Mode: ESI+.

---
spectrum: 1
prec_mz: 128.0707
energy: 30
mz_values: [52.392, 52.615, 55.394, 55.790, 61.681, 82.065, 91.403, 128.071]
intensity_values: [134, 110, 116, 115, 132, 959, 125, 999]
ann: [null, null, null, null, null, "C5H8N+ (loss of CH2O2)", null, "precursor"]
Assignment: Composition C6H10NO2+; not identified further. A better scan would help confirm this. Retention time: 13.0 min.

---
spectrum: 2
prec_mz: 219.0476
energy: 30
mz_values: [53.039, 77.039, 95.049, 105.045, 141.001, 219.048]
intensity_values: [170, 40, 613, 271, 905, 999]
ann: ["C4H5+", "C6H5+ phenyl", "C6H7O+", null, "C6H5O2S+ (piece *S(=O)(=O)c1ccccc1)", "precursor"]
Assignment: Likely Diphenylsulfone, O=S(=O)(c1ccccc1)c1ccccc1 (C12H10O2S, [M+H]+). Class: Benzene and substituted derivatives. Retention time: 12.9 min.
Possible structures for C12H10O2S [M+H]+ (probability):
Diphenylsulfone, O=S(=O)(c1ccccc1)c1ccccc1 0.90
something else 0.10

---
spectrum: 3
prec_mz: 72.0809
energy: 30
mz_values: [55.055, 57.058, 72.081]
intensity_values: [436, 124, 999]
ann: ["C4H7+ (loss of NH3)", null, "precursor"]
Assignment: Composition C4H10N+; not identified further. Possibly formed in the source. Retention time: 12.9 min.

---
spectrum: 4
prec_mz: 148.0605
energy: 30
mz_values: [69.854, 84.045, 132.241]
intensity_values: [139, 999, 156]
ann: [null, "C4H6NO+ (loss of CH2O2 + H2O)", null]
Assignment: Likely glutamic acid, NC(CCC(=O)O)C(=O)O (C5H9NO4, [M+H]+). Class: Carboxylic acids and derivatives. A better scan would help confirm this. Retention time: 12.9 min.
Possible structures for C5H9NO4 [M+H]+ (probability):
glutamic acid, NC(CCC(=O)O)C(=O)O 0.88
something else 0.12

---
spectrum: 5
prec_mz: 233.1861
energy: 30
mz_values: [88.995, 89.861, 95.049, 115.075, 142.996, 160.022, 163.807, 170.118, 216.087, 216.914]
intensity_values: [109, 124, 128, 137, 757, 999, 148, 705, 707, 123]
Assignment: Ion formula probably C11H25N2O3+. Much of the strong signal is not assigned to this ion. The spectrum may be mixed. Retention time: 13.0 min.

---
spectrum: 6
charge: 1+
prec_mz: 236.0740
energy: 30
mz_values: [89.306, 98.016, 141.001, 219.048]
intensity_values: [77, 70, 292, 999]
ann: [null, null, "C6H5O2S+ (loss of C6H9N)", "C12H11O2S+ (loss of NH3)"]
Assignment: Composition C12H14NO2S+; not identified further. Retention time: 12.9 min.

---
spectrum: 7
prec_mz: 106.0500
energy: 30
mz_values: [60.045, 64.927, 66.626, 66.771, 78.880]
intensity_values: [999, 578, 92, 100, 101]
ann: ["C2H6NO+ (loss of CH2O2)", null, null, null, null]
Assignment: Ion C3H8NO3+, likely [M+H]+ of C3H7NO3; structure open. Class: Carboxylic acids and derivatives. Retention time: 12.9 min.
Possible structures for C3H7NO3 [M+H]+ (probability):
SERINE, NC(CO)C(=O)O 0.30
something else 0.70

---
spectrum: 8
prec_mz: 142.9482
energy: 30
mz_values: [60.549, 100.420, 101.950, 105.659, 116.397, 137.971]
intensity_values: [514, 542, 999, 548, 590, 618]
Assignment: Reads as inorganic or metal-containing ion. A better scan would help confirm this. Retention time: 12.9 min.

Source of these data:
Source: Arabidopsis thaliana
Instrument: Thermo Q Exactive HF hybrid Orbitrap
Material: plant tissue
Method: HILIC amide, positive mode
Data set: Arabidopsis Nit1 knockout metabolomics
Accession: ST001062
